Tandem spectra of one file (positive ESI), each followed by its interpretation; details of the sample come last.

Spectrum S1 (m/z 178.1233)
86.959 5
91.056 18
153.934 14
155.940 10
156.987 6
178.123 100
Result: Ion formula probably C11H16NO+. This scan alone may not settle the call. Retention time: 397 s.

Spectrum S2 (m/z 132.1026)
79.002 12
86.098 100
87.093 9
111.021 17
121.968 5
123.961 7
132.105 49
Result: Losses from the precursor: CH2O2 to 86.098. Ion formula probably C6H14NO2+. This scan alone may not settle the call. Retention time: 366 s.

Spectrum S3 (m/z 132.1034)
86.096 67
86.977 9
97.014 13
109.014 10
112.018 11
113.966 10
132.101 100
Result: C6H14NO2+; most likely C6H13NO2 as [M+H]+. No structure assigned. (p = 0.73). Retention time: 334 s.

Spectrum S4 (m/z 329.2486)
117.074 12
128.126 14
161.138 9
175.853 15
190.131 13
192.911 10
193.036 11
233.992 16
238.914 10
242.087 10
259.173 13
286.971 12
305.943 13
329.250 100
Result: Ion formula probably C22H33O2+. This scan alone may not settle the call. Much of the strong signal is not assigned to this ion. Retention time: 413 s.

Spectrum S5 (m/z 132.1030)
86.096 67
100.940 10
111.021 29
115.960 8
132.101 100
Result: Losses from the precursor: CH2O2 to 86.096. C6H14NO2+; most likely C6H13NO2 as [M+H]+. No structure assigned. This scan alone may not settle the call. (p = 0.74). Retention time: 398 s.
Chance of each structure for C6H13NO2 [M+H]+: Leucine, CC(C)CC(N)C(=O)O, p=0.45; Isoleucine, CCC(C)C(N)C(=O)O, p=0.06; other, p=0.49

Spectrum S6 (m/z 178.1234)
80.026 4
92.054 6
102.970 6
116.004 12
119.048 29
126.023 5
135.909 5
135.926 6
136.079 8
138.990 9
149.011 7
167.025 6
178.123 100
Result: Ion formula C11H16NO+; adduct and structure open. This scan alone may not settle the call. Retention time: 365 s.

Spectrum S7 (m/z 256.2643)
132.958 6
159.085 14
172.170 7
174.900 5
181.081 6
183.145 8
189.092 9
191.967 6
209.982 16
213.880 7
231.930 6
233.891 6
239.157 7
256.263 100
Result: Ion formula probably C16H34NO+. This scan alone may not settle the call. Retention time: 389 s.

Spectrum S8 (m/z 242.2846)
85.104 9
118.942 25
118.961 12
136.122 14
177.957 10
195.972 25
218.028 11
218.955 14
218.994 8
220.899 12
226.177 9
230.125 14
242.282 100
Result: Ion formula probably C16H36N+. Much of the strong signal is not assigned to this ion. Retention time: 374 s.

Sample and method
Mass spectrometer: maXis
Sample: run type: pooled QC
Project: CalTech murine model autism study
Keywords: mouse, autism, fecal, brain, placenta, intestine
